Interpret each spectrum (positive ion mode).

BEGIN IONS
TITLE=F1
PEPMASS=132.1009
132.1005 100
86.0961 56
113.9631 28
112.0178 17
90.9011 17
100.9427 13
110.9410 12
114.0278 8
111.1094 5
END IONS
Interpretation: Tentative composition C6H14NO2+. A better scan would help confirm this. RT 4.4 min.

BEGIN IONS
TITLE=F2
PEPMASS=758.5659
184.0724 100 C5H15NO4P+
758.5710 30 C42H81NO8P+ precursor
185.0789 5 C9H13O4+
END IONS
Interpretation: A weak lead: PC 34:2, C42H80NO8P, [M+H]+. (p = 0.51). RT 5.8 min.

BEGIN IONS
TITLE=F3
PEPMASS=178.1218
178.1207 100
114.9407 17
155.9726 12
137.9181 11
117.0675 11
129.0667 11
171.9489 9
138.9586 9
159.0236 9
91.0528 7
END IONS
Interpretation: Tentative composition C11H16NO+. RT 4.3 min.

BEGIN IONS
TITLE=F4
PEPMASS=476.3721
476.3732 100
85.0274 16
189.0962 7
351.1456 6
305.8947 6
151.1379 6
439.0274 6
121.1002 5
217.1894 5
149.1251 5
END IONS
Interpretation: Tentative composition C29H50NO4+. RT 5.2 min.

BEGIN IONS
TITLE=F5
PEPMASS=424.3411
424.3413 100 C25H46NO4+ precursor
85.0278 16 C4H5O2+
144.1026 3
109.1021 1
83.0850 1 C6H11+
245.2227 1
165.1254 1
86.0286 1
263.2357 1 C18H31O+
309.2009 1
END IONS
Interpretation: Ion formula C25H46NO4+; adduct and structure open. A better scan would help confirm this. (p = 0.97). RT 4.5 min.

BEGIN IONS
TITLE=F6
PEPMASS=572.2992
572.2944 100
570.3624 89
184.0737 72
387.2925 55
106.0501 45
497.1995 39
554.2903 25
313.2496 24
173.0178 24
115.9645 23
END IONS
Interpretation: Low-mass fragments fit 106.0501 C3H8NO3+. No confident formula. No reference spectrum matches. RT 4.5 min.

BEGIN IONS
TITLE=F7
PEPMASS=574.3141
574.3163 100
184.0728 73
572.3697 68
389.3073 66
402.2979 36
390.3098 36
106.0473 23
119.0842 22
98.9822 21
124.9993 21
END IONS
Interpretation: Low-mass fragments fit 119.0842 C9H11+. No confident formula. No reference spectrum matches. RT 4.8 min.

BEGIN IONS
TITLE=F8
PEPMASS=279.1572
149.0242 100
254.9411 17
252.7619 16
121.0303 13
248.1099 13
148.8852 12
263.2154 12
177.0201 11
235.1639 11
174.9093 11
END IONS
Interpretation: Ion formula C16H23O4+; adduct and structure open. A better scan would help confirm this. RT 5.0 min.

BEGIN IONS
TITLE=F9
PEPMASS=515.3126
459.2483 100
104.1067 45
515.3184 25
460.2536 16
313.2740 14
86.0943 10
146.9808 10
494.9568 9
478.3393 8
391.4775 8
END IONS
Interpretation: Losses from the precursor: C4H8 to 459.2483. Low-mass fragments fit 104.1067 C5H14NO+. No confident formula. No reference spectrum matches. RT 4.4 min.

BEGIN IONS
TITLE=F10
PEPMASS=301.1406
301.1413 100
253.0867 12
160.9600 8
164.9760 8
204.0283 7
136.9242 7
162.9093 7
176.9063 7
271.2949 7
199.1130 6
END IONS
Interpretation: Ion formula C16H22NaO4+; adduct and structure open. Another ion of the same compound would help confirm this. RT 5.0 min.

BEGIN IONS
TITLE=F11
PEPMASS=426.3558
426.3571 100 C25H48NO4+ precursor
85.0274 14 C4H5O2+
367.2843 2 C22H39O4+ loss of C3H9N
165.0210 2
216.9790 2
163.1455 2
144.0997 1
86.0307 1
121.0933 1
338.8072 1
END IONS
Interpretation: Tentative composition C25H48NO4+. Class: Fatty Acyls. (p = 0.85). RT 5.0 min.

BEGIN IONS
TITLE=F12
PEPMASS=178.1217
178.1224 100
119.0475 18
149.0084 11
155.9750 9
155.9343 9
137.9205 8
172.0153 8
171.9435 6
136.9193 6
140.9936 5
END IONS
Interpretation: Tentative composition C11H16NO+. A better scan would help confirm this. RT 5.9 min.

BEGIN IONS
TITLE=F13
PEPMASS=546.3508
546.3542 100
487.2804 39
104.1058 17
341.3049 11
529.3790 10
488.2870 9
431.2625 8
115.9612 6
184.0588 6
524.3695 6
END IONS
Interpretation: Ion formula C26H54NNaO7P+; adduct and structure open. RT 5.4 min.

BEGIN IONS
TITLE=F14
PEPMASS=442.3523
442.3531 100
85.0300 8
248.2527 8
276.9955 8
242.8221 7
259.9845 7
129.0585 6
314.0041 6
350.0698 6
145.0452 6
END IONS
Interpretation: Tentative composition C25H48NO5+. A better scan would help confirm this. RT 4.1 min.

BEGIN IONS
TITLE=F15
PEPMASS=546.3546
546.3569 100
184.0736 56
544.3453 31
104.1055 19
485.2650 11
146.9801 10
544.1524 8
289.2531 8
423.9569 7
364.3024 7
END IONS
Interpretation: Low-mass fragments fit 104.1055 C5H14NO+. No confident formula. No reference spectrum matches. RT 4.4 min.

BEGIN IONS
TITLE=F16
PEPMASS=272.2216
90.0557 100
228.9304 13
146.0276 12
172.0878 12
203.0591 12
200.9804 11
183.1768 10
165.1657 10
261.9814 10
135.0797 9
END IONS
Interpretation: Ion formula C15H30NO3+; adduct and structure open. RT 4.2 min.

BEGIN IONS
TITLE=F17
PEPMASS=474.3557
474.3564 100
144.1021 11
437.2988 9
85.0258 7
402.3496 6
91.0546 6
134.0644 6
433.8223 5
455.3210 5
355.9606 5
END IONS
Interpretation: Tentative composition C29H48NO4+. RT 4.7 min.

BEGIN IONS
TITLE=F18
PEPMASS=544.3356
544.3377 100 C26H52NNaO7P+ precursor
485.2591 69 C23H43NaO7P+ loss of C3H9N
104.1070 49 C5H14NO+
541.3345 27
498.4906 15
486.2680 15
146.9824 13 C4H4O4P+
507.4963 13
339.2854 9
541.8299 9
END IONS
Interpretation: Likely formula C26H52NO7P ([M+Na]+, ion C26H52NNaO7P+). Class: Glycerophospholipids. (p = 0.80). RT 4.6 min.

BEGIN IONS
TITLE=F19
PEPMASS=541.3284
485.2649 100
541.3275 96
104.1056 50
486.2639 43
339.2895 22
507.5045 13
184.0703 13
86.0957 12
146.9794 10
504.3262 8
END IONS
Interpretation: Losses from the precursor: C4H8 to 485.2649. Low-mass fragments fit 104.1056 C5H14NO+, 86.0957 C5H12N+. No confident formula. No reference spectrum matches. RT 4.6 min.

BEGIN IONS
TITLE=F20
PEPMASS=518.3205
518.3207 100 C24H50NNaO7P+ precursor
313.2756 27 C22H35N+•
146.9813 22 C2H5NaO4P+
184.0728 20
459.2455 19 C21H41NaO7P+ loss of C3H9N
314.2770 14
460.2534 8
86.1010 7
104.1074 5 C5H14NO+
262.0185 5
END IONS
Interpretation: A weak lead: LPC 16:0, C24H50NO7P, [M+Na]+. (p = 0.65). RT 4.2 min.

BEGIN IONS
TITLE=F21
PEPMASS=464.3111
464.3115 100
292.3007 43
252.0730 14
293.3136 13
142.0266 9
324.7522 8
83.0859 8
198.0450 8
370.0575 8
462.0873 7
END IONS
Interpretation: Tentative composition C23H47NO6P+. A better scan would help confirm this. RT 4.8 min.

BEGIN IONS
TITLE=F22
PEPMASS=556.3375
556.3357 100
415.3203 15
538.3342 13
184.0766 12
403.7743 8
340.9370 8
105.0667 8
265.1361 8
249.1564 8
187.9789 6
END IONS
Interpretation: Tentative composition C29H51NO7P+. A better scan would help confirm this. RT 5.1 min.

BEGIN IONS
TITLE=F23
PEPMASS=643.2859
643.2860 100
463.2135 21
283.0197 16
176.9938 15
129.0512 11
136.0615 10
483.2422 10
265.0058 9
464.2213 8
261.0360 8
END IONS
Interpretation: Tentative composition C29H49NaO12P+. Another ion of the same compound would help confirm this. RT 4.1 min.

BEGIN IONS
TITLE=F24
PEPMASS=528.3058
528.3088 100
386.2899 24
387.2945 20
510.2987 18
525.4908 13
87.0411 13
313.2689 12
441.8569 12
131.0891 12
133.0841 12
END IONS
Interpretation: Tentative composition C27H47NO7P+. A better scan would help confirm this. RT 4.5 min.

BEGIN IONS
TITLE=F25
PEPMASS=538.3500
184.0730 100 C5H15NO4P+
538.3491 85 C26H53NO8P+ precursor
185.0724 11
507.5080 10
510.5019 8
419.1042 6
519.0727 5
334.9970 5
95.0111 5
250.9110 5
END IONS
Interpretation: Likely formula C26H52NO8P ([M+H]+, ion C26H53NO8P+). Class: Glycerophospholipids. (p = 0.85). RT 4.9 min.

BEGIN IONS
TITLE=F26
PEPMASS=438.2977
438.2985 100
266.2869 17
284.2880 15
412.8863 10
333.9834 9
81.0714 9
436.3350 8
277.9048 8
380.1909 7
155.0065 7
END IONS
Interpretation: Tentative composition C21H45NO6P+. RT 4.6 min.

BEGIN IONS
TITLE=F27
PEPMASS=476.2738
476.2752 100 C21H44NNaO7P+ precursor
433.2329 71 C19H39NaO7P+ loss of C2H5N
434.2363 18
415.2283 15
313.2706 13 C19H37O3+
440.2319 12
423.1740 10
433.1920 10
194.9997 9
312.7838 9
END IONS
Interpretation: Likely the lipid LPE 16:0 (C21H44NO7P, [M+Na]+). (p = 0.74). RT 4.3 min.

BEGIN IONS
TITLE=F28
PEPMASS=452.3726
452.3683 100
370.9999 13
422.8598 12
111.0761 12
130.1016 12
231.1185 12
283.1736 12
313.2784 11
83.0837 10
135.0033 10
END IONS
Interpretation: Tentative composition C27H50NO4+. RT 5.6 min.

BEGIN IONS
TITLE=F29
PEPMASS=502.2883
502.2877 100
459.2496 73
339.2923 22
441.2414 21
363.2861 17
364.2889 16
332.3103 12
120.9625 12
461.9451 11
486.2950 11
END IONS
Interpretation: Ion formula C23H46NNaO7P+; adduct and structure open. RT 4.6 min.

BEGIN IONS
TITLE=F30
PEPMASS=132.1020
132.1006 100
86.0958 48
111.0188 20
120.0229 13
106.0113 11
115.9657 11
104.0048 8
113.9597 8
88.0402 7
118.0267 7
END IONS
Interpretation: Likely formula C6H13NO2 ([M+H]+, ion C6H14NO2+). RT 5.0 min.

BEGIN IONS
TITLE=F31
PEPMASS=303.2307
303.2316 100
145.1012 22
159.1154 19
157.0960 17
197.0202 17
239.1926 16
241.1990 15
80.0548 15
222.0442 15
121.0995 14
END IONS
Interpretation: Ion formula C20H31O2+; adduct and structure open. RT 4.8 min.

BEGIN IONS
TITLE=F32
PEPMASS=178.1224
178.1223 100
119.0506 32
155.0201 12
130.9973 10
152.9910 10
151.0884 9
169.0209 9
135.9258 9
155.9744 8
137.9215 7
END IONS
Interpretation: Ion formula C11H16NO+; adduct and structure open. A better scan would help confirm this. RT 5.3 min.

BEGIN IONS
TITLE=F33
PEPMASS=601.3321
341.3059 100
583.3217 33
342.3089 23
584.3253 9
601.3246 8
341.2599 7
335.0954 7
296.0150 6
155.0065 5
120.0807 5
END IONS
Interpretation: Tentative composition C27H54O12P+. RT 5.4 min.

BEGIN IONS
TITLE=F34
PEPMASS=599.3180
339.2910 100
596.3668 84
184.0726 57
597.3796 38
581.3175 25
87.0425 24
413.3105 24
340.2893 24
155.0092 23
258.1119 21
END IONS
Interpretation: No confident formula. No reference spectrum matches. RT 4.7 min.

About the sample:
Sample origin: Mus musculus
Acquired on: Bruker impact HD (Q-TOF)
Study design: Untargeted metabolomics of maternal and fetal samples from mice at embryonic day 15.5 in a maternal immune stimulation (MIA) pregnancy model.
This injection: time: embryonic day 15.5
Data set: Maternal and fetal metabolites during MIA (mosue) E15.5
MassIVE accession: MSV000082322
